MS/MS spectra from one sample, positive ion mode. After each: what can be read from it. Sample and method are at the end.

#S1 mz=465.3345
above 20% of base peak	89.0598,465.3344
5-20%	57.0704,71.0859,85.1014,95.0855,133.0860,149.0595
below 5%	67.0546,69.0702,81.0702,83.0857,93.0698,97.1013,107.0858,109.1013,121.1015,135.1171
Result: Best ion formula, uncertain: C29H46NaO3+. This scan alone may not settle the call. (p = 0.70). Eluted at 7.7 min.
Fragment ions: 57.0704: C4H9+; 67.0546: C5H7+; 69.0702: C5H9+; 71.0859: C5H11+; 81.0702: C6H9+; 83.0857: C6H11+; 85.1014: C6H13+; 93.0698: C7H9+; 95.0855: C7H11+; 97.1013: C7H13+; 107.0858: C8H11+; 109.1013: C8H13+; 135.1171: C10H15+; 149.0595: C9H9O2+; 465.3344: C29H46NaO3+ (precursor)
Candidates for C29H46O3 [M+Na]+, with the chance of each: 0.06 Testosterone decanoate, CCCCCCCCCC(=O)OC1CCC2C3CCC4=CC(=O)CCC4(C)C3CCC12C; 0.03 CC(=O)Oc1cc(C)c2c(c1)C=CC(C)(CCCC(C)CCCC(C)CCCC(C)C)O2; 0.03 Nandrolone undecanoate, CCCCCCCCCCC(=O)OC1CCC2C3CCC4=CC(=O)CCC4C3CCC12C; 0.88 something else

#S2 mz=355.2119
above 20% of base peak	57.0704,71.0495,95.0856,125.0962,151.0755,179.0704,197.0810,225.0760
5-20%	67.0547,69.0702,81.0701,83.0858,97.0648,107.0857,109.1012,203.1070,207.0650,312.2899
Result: C19H31O6+; most likely C19H30O6 as [M+H]+. No structure assigned. (p = 0.81). Eluted at 7.7 min.
Fragment ions: 57.0704: C4H9+; 67.0547: C5H7+; 69.0702: C5H9+; 71.0495: C4H7O+; 81.0701: C6H9+; 83.0858: C6H11+; 95.0856: C7H11+; 97.0648: C6H9O+; 107.0857: C8H11+; 109.1012: C8H13+; 151.0755: C9H11O2+; 179.0704: C10H11O3+ loss of C9H20O3; 197.0810: C10H13O4+ loss of C9H18O2; 225.0760: C11H13O5+ loss of C8H18O

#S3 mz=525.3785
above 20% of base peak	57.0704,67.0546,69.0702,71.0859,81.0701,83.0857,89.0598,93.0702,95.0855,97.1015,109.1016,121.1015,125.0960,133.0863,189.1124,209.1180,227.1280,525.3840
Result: Candidate ion formulas, none certain: C30H53O7+, score 0.86. Top candidate: [M+H]+ of C30H52O7. Assuming C30H53O7+: assigned ions: 227.1280 C12H19O4+, 209.1180 C12H17O3+, 189.1124 C9H17O4+, 109.1016 C8H13+, 97.1015 C7H13+, 95.0855 C7H11+, 93.0702 C7H9+, 83.0857 C6H11+, 81.0701 C6H9+, 71.0859 C5H11+, 69.0702 C5H9+, 67.0546 C5H7+, 57.0704 C4H9+. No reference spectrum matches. Eluted at 7.7 min.

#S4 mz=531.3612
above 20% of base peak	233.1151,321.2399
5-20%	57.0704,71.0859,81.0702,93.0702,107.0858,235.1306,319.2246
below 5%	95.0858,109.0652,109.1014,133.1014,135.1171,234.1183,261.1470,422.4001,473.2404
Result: Small ions: 107.0858 C8H11+, 93.0702 C7H9+, 81.0702 C6H9+, 71.0859 C5H11+, 57.0704 C4H9+. No formula scored well. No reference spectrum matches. Eluted at 7.7 min.

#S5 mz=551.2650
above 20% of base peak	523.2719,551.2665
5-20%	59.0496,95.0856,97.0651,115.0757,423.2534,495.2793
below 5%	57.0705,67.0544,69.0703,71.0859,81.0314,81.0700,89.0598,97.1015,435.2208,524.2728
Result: Mass differences fit CO to 523.2719. Small ions: 115.0757 C6H11O2+, 97.1015 C7H13+, 97.0651 C6H9O+, 95.0856 C7H11+, 89.0598 C4H9O2+, 81.0700 C6H9+, 71.0859 C5H11+, 69.0703 C5H9+, 67.0544 C5H7+, 59.0496 C3H7O+, 57.0705 C4H9+. Candidate ion formulas, none certain: C27H44NaO8S+, score 0.24. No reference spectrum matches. Eluted at 7.7 min.

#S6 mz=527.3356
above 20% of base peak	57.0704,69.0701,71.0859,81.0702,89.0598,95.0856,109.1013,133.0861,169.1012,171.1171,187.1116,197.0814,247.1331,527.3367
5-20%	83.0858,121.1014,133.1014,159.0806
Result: Best ion formula, uncertain: C30H48NaO6+. This ion alone may not settle the call. (p = 0.66). Eluted at 7.7 min.
Fragment ions: 57.0704: C4H9+; 69.0701: C5H9+; 71.0859: C5H11+; 81.0702: C6H9+; 83.0858: C6H11+; 95.0856: C7H11+; 109.1013: C8H13+; 159.0806: C11H11O+; 169.1012: C13H13+; 171.1171: C13H15+; 187.1116: C13H15O+; 197.0814: C10H13O4+; 247.1331: C15H19O3+; 527.3367: C30H48NaO6+ (precursor)

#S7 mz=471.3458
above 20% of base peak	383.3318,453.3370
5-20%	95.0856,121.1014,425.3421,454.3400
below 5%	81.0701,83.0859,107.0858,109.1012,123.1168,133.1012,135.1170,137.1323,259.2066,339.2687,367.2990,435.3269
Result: Best ion formula, uncertain: C30H47O4+. This scan alone may not settle the call. (p = 0.54). Eluted at 7.7 min.
Fragment ions: 95.0856: C7H11+; 109.1012: C8H13+; 123.1168: C9H15+; 135.1170: C10H15+; 383.3318: C27H43O+ loss of C3H4O3; 425.3421: C29H45O2+ loss of CH2O2; 435.3269: C30H43O2+ loss of 2 H2O; 453.3370: C30H45O3+ loss of H2O

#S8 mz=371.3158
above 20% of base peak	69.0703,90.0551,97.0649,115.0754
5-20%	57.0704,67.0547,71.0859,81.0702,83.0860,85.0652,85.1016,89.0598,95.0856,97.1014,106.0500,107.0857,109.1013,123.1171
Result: C22H43O4+; most likely C22H42O4 as [M+H]+. No structure assigned. (p = 0.85). Eluted at 7.7 min.
Fragment ions: 57.0704: C4H9+; 67.0547: C5H7+; 69.0703: C5H9+; 71.0859: C5H11+; 81.0702: C6H9+; 83.0860: C6H11+; 85.0652: C5H9O+; 85.1016: C6H13+; 95.0856: C7H11+; 97.0649: C6H9O+; 97.1014: C7H13+; 107.0857: C8H11+; 109.1013: C8H13+; 115.0754: C6H11O2+; 123.1171: C9H15+

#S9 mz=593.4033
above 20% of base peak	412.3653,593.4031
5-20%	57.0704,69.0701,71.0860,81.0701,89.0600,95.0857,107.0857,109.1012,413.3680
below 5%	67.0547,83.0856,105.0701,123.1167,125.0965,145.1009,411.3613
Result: Composition C32H58NaO8+; not identified further. This ion alone may not settle the call. (p = 0.95). Eluted at 7.7 min.
Fragment ions: 57.0704: C4H9+; 67.0547: C5H7+; 69.0701: C5H9+; 71.0860: C5H11+; 81.0701: C6H9+; 83.0856: C6H11+; 95.0857: C7H11+; 105.0701: C8H9+; 107.0857: C8H11+; 109.1012: C8H13+; 123.1167: C9H15+; 145.1009: C11H13+; 593.4031: C32H58NaO8+ (precursor)

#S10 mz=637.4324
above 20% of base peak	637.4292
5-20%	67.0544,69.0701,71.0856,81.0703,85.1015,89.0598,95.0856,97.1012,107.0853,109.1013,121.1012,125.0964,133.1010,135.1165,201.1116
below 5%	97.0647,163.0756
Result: Small ions: 135.1165 C10H15+, 109.1013 C8H13+, 107.0853 C8H11+, 97.1012 C7H13+, 97.0647 C6H9O+, 95.0856 C7H11+, 89.0598 C4H9O2+, 85.1015 C6H13+, 81.0703 C6H9+, 71.0856 C5H11+, 69.0701 C5H9+, 67.0544 C5H7+. Commonly read as 89.0598 (polyethylene glycol unit), though other structures fit. Candidate ion formulas, none certain: C36H61O9+, score 0.37. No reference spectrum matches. Eluted at 7.7 min.

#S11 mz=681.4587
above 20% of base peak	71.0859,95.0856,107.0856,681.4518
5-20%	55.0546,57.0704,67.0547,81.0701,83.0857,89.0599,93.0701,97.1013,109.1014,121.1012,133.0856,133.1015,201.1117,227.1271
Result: Small ions: 109.1014 C8H13+, 107.0856 C8H11+, 97.1013 C7H13+, 95.0856 C7H11+, 93.0701 C7H9+, 89.0599 C4H9O2+, 83.0857 C6H11+, 81.0701 C6H9+, 71.0859 C5H11+, 67.0547 C5H7+, 57.0704 C4H9+, 55.0546 C4H7+. Commonly read as 89.0599 (polyethylene glycol unit), though other structures fit. Candidate ion formulas, none certain: C38H65O10+, score 0.24. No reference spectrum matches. Eluted at 7.7 min.

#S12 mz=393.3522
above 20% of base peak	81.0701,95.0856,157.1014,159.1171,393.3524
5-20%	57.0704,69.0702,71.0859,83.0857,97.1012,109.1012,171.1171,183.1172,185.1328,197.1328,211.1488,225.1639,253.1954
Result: Best ion formula, uncertain: C29H45+. This ion alone may not settle the call. (p = 0.51). Eluted at 7.7 min.
Fragment ions: 57.0704: C4H9+; 69.0702: C5H9+; 71.0859: C5H11+; 81.0701: C6H9+; 83.0857: C6H11+; 95.0856: C7H11+; 97.1012: C7H13+; 109.1012: C8H13+; 157.1014: C12H13+; 159.1171: C12H15+; 171.1171: C13H15+; 183.1172: C14H15+; 185.1328: C14H17+; 197.1328: C15H17+ loss of C14H28; 211.1488: C16H19+ loss of C13H26; 225.1639: C17H21+ loss of C12H24; 253.1954: C19H25+ loss of C10H20; 393.3524: C29H45+ (precursor)

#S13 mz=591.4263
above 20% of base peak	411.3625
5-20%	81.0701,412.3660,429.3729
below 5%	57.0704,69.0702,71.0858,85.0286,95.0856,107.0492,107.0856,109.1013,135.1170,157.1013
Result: [M+H]+ of C35H58O7; a weak lead is CCC(CCC(C)C1CCC2C3C(=O)C=C4CC(OC5OC(CO)C(O)C(O)C5O)CCC4(C)C3CCC12C)C(C)C or something close to it. (p = 0.67). Eluted at 7.7 min.
Fragment ions: 81.0701: C6H9+; 95.0856: C7H11+; 411.3625: C29H47O+ loss of C6H12O6; 429.3729: C29H49O2+ loss of C6H10O5
Candidates for C35H58O7 [M+H]+, with the chance of each: 0.67 CCC(CCC(C)C1CCC2C3C(=O)C=C4CC(OC5OC(CO)C(O)C(O)C5O)CCC4(C)C3CCC12C)C(C)C; 0.33 something else

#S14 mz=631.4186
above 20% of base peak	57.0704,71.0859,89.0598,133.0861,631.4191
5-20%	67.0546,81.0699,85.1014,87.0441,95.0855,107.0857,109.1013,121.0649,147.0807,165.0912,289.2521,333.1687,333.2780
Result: Small ions: 121.0649 C8H9O+, 109.1013 C8H13+, 107.0857 C8H11+, 95.0855 C7H11+, 89.0598 C4H9O2+, 87.0441 C4H7O2+, 85.1014 C6H13+, 81.0699 C6H9+, 71.0859 C5H11+, 67.0546 C5H7+, 57.0704 C4H9+. Commonly read as 89.0598 (polyethylene glycol unit), though other structures fit. Candidate ion formulas, none certain: C37H59O8+, score 0.40. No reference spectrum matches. Eluted at 7.8 min.

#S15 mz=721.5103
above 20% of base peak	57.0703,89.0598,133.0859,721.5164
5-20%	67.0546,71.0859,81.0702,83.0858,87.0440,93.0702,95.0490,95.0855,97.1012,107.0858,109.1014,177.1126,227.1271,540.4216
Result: Candidate ion formulas, none certain: C38H73O12+, score 0.71; C39H69N4O8+, score 0.29. Top candidate: [M+H]+ of C38H72O12. Assuming C38H73O12+: assigned ions: 227.1271 C12H19O4+, 177.1126 C8H17O4+, 109.1014 C8H13+, 107.0858 C8H11+, 97.1012 C7H13+, 95.0855 C7H11+, 95.0490 C6H7O+, 93.0702 C7H9+, 89.0598 C4H9O2+, 87.0440 C4H7O2+, 83.0858 C6H11+, 81.0702 C6H9+, 71.0859 C5H11+, 67.0546 C5H7+, 57.0703 C4H9+. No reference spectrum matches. Eluted at 7.8 min.

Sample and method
Species: Homo sapiens
Instrument: Q Exactive
Run details: method: C18 RP-UHPLC Q Exactive positive; material: feces; extract: 90% methanol; swab type: S3
Study: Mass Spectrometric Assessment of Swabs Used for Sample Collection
